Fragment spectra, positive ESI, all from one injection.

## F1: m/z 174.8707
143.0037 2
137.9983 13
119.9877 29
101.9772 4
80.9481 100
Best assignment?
Reads as inorganic or metal-containing ion. Confidence 0.80. It comes off at 0.7 min.

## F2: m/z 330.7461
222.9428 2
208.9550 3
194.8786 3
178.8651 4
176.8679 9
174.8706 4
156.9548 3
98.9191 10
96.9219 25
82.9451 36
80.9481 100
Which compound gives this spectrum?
Reads as inorganic or metal-containing ion. Confidence 0.80. It comes off at 0.7 min.

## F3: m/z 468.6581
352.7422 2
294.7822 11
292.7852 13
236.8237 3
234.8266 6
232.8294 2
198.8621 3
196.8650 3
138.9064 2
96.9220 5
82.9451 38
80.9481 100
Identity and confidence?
Reads as inorganic or metal-containing ion. Confidence 0.80. It comes off at 0.7 min.

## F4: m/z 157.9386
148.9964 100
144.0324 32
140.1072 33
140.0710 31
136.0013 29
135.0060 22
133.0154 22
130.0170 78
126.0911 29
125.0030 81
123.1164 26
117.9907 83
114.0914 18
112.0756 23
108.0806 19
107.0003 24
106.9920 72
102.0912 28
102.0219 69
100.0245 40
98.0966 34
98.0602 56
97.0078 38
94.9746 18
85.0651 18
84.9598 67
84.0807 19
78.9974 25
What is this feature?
Unassigned. It comes off at 0.7 min.

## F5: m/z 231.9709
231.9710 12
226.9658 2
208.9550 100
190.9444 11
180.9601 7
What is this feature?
Reads as inorganic or metal-containing ion. Confidence 0.80. It comes off at 0.8 min.

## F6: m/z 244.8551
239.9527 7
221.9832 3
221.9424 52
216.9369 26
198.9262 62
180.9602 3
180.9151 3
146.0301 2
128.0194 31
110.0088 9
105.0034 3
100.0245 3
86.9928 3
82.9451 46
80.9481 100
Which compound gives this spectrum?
Reads as inorganic or metal-containing ion. Confidence 0.80. It comes off at 0.8 min.

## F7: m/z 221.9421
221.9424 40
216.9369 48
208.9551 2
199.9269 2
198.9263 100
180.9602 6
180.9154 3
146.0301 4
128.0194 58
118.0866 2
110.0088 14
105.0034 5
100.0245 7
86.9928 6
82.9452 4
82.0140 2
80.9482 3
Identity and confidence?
Reads as metal adduct ion. Confidence 0.58. It comes off at 0.8 min.

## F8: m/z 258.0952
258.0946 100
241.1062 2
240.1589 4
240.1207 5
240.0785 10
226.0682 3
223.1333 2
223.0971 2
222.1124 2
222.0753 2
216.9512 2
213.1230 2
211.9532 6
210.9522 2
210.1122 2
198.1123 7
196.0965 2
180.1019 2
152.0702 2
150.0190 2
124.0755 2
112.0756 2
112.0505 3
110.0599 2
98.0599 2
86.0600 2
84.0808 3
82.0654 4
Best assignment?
Neutral losses: CH4O to 226.0682, 2 H2O to 222.0753. Ion formula probably C9H17NNaO6+. This ion alone may not settle the call. It comes off at 0.9 min.

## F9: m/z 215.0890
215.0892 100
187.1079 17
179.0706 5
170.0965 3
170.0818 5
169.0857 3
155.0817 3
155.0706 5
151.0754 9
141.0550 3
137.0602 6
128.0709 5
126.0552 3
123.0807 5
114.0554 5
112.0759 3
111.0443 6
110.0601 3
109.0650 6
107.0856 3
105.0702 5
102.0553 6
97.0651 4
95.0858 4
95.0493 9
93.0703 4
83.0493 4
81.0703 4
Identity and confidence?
Fragments with one fitting formula: 170.0818 C8H12NO3+, 155.0817 C7H11N2O2+, 112.0759 C6H10NO+, 110.0601 C6H8NO+, 105.0702 C8H9+. It comes off at 1.8 min.

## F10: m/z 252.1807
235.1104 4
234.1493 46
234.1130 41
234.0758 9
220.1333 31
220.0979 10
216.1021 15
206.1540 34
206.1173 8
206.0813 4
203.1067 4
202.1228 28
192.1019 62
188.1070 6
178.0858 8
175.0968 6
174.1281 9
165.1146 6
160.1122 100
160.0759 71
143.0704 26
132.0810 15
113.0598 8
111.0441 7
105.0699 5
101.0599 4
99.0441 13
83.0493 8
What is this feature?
Unknown. It comes off at 2.6 min.

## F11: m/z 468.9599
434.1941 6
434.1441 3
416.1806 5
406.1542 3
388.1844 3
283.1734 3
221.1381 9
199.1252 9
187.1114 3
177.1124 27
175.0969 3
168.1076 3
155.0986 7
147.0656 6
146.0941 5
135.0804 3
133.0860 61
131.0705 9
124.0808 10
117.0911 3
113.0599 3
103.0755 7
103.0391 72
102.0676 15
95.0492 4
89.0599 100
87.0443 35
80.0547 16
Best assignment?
Fragments with one fitting formula: 133.0860 C6H13O3+, 131.0705 C6H11O3+, 103.0391 C4H7O3+, 89.0599 C4H9O2+, 87.0443 C4H7O2+. It comes off at 6.0 min.

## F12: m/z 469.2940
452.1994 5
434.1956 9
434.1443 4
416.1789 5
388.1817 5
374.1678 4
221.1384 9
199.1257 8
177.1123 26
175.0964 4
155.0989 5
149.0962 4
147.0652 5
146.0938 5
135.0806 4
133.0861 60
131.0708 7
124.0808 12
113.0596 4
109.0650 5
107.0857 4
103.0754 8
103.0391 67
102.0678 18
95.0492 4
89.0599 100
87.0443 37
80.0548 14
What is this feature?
Fragments with one fitting formula: 133.0861 C6H13O3+, 103.0754 C5H11O2+, 103.0391 C4H7O3+, 89.0599 C4H9O2+, 87.0443 C4H7O2+. It comes off at 6.0 min.

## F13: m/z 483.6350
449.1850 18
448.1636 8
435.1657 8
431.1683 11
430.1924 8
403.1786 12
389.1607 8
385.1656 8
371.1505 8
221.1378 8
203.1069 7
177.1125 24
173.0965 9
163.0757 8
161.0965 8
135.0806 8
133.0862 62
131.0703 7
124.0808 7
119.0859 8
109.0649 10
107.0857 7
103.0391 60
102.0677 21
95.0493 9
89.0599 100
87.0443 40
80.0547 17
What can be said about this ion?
Fragments with one fitting formula: 133.0862 C6H13O3+, 109.0649 C7H9O+, 103.0391 C4H7O3+, 89.0599 C4H9O2+, 87.0443 C4H7O2+. It comes off at 6.0 min.

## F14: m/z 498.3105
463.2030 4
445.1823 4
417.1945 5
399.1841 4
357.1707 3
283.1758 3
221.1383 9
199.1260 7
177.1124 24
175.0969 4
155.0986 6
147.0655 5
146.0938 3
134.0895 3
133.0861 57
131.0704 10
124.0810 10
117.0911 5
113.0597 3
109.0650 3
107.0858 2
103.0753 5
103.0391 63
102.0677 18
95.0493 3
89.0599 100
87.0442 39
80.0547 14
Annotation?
Fragments with one fitting formula: 133.0861 C6H13O3+, 131.0704 C6H11O3+, 103.0391 C4H7O3+, 89.0599 C4H9O2+, 87.0442 C4H7O2+. It comes off at 6.0 min.

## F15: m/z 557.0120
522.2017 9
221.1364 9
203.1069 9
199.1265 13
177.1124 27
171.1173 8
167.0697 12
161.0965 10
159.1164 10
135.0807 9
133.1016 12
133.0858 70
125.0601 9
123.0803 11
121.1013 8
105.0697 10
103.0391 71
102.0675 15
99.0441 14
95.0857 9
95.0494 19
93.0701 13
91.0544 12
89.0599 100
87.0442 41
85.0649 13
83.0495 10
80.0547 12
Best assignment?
Fragments with one fitting formula: 133.0858 C6H13O3+, 103.0391 C4H7O3+, 95.0494 C6H7O+, 89.0599 C4H9O2+, 87.0442 C4H7O2+. Formula candidates: C14H21O19S2+ (score 0.11, explains 85%). It comes off at 6.3 min.

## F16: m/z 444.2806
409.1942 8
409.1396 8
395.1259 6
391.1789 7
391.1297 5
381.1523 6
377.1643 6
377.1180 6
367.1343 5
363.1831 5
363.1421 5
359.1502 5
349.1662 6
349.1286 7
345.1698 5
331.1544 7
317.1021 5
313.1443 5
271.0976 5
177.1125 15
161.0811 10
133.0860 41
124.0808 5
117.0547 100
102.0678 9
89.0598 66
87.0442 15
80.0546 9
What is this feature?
Ion formula probably C19H42NO10+. The call may need more than this one scan. Confidence 0.71. It comes off at 6.3 min.

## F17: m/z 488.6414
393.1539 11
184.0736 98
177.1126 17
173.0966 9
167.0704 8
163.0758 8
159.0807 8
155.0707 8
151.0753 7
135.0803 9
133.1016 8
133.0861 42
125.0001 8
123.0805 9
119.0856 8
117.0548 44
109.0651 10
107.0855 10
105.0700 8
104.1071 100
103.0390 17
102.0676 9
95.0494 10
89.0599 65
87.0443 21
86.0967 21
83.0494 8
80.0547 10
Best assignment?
Fragments with one fitting formula: 133.0861 C6H13O3+, 117.0548 C5H9O3+, 104.1071 C5H14NO+, 89.0599 C4H9O2+, 86.0967 C5H12N+. It comes off at 6.4 min.

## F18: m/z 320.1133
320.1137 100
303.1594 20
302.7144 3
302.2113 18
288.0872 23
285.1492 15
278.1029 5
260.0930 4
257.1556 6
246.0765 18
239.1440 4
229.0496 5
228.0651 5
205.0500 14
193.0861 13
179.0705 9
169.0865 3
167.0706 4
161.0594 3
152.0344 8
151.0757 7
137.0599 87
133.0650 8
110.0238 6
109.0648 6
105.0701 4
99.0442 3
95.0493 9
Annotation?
Neutral losses: CH4O to 288.0872. Main product ions: 288.0872 C15H14NO5+, 246.0765 C13H12NO4+, 205.0500 C11H9O4+, 137.0599 C8H9O2+. C16H18NO6+; most likely C16H17NO6 as [M+H]+. No structure assigned. Confidence 0.80. It comes off at 7.4 min.

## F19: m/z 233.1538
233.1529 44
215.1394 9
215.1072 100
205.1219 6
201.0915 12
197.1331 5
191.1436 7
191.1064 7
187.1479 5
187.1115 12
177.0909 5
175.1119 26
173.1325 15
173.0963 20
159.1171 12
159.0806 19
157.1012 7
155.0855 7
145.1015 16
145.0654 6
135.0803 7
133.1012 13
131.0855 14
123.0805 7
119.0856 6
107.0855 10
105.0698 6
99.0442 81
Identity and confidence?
Neutral losses: C2H6O to 187.1115, C2H4O2 to 173.1325. Peaks explained: 175.1119 C12H15O+, 99.0442 C5H7O2+. The ion is C15H21O2+. Confidence 1.00. It comes off at 8.6 min.

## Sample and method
Source given for the study: Ocean Environmental Samples
Mass spectrometer: Q Exactive
Study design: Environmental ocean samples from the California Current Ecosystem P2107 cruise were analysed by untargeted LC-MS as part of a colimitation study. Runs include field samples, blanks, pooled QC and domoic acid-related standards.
Sample metadata: method: Q Exactive
Dataset: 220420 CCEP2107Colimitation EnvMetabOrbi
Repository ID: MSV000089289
